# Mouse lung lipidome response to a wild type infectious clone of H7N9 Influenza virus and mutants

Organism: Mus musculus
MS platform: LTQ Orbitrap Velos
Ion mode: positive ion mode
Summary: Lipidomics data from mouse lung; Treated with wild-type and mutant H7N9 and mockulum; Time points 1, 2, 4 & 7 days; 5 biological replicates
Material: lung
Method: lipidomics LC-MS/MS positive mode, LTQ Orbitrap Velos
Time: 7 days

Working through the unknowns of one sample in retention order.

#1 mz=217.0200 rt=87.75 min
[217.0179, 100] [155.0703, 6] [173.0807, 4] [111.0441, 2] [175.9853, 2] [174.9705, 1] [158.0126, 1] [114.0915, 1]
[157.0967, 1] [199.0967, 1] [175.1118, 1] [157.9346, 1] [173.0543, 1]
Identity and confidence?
Not annotated.

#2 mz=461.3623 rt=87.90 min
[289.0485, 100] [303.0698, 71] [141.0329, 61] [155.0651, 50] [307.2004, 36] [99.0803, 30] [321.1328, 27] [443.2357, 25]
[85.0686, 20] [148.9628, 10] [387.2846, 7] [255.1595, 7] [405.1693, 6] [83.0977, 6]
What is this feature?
Composition C29H49O4+; not identified further. This scan alone may not settle the call. Much of the strong signal is not assigned to this ion.

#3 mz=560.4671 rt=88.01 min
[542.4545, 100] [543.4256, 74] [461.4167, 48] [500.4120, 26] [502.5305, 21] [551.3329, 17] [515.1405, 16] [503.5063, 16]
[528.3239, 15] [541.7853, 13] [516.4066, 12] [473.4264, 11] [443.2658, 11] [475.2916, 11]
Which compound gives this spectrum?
Tentative composition C35H62NO4+.

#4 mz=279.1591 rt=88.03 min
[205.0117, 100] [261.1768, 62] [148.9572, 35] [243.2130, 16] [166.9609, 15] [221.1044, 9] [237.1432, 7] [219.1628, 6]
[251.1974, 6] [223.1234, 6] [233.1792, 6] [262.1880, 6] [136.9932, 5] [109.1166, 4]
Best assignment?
Composition C16H23O4+; not identified further. This scan alone may not settle the call. Much of the strong signal is not assigned to this ion.

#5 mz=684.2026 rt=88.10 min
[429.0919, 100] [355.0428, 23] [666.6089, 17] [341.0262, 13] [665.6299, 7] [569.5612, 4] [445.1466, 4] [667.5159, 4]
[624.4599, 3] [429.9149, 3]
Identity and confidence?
Likely siloxane background ion. This scan alone may not settle the call. (p = 0.93)

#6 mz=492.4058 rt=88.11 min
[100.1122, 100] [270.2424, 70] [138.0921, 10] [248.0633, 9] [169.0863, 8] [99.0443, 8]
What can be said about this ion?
Tentative composition C30H54NO4+. This scan alone may not settle the call. (p = 0.73).
Peak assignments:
m/z 99.0443 C5H7O2+
m/z 100.1122 C6H14N+
m/z 138.0921 C8H12NO+
m/z 169.0863 C9H13O3+
m/z 270.2424 C16H32NO2+

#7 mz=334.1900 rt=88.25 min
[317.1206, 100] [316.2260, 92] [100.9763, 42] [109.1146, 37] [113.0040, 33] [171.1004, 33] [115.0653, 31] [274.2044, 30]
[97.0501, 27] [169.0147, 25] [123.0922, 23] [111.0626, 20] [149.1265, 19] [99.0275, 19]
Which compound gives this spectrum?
Small ions: 123.0922 C7H11N2+, 97.0501 C3H5N4+.

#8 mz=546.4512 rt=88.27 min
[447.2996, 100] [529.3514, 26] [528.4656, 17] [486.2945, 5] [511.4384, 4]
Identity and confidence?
Tentative composition C34H60NO4+. This scan alone may not settle the call. Much of the strong signal is not assigned to this ion.

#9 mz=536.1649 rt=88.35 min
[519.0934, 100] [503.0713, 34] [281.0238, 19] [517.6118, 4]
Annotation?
Likely siloxane background ion. This scan alone may not settle the call. (p = 0.93)

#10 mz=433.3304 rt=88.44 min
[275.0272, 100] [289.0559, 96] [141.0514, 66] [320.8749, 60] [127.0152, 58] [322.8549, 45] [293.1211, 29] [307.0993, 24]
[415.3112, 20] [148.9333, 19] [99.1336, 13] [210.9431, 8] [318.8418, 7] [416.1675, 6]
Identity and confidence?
Tentative composition C27H45O4+. This scan alone may not settle the call. Much of the strong signal is not assigned to this ion.

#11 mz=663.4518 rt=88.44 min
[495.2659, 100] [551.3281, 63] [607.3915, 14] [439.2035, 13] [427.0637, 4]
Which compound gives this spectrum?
Likely Tris(2,4-di-tert-butylphenyl)phosphate, CC(C)(C)c1ccc(OP(=O)(Oc2ccc(C(C)(C)C)cc2C(C)(C)C)Oc2ccc(C(C)(C)C)cc2C(C)(C)C)c(C(C)(C)C)c1 (C42H63O4P, [M+H]+). Class: Organic phosphoric acids and derivatives. (p = 0.80).
Candidates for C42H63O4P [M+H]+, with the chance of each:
80% Tris(2,4-di-tert-butylphenyl)phosphate, CC(C)(C)c1ccc(OP(=O)(Oc2ccc(C(C)(C)C)cc2C(C)(C)C)Oc2ccc(C(C)(C)C)cc2C(C)(C)C)c(C(C)(C)C)c1
4% tris(3,5-ditert-butylphenyl) phosphate, CC(C)(C)c1cc(OP(=O)(Oc2cc(C(C)(C)C)cc(C(C)(C)C)c2)Oc2cc(C(C)(C)C)cc(C(C)(C)C)c2)cc(C(C)(C)C)c1
16% none of these
Peak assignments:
m/z 439.2035 C26H32O4P+
m/z 495.2659 C30H40O4P+
m/z 551.3281 C34H48O4P+
m/z 607.3915 C38H56O4P+ (loss of C4H8)

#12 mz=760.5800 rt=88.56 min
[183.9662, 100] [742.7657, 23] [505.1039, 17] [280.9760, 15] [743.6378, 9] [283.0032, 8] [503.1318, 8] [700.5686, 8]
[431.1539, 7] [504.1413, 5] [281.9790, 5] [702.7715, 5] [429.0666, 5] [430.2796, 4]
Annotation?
Tentative composition C42H83NO8P+. This scan alone may not settle the call. Much of the strong signal is not assigned to this ion.

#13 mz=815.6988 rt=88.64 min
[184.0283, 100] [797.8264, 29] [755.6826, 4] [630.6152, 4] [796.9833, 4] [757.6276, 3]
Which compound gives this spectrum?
Probably SM 42:1;O2, C47H96N2O6P, as [M]+. (p = 0.73).
Peak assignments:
m/z 184.0283 C8H9O3P+•
m/z 755.6826 C45H92N2O4P+ (loss of C2H4O2)

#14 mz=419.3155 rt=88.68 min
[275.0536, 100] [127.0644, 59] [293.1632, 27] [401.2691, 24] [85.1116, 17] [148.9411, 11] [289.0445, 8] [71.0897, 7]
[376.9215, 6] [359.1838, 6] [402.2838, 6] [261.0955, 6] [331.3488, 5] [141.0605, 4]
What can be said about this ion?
Tentative composition C26H43O4+. This scan alone may not settle the call. Much of the strong signal is not assigned to this ion.

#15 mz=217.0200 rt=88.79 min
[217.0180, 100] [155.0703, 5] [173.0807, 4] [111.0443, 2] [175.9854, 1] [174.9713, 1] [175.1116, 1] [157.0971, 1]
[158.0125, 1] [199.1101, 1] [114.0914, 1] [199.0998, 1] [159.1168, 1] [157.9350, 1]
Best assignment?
No confident match or formula.
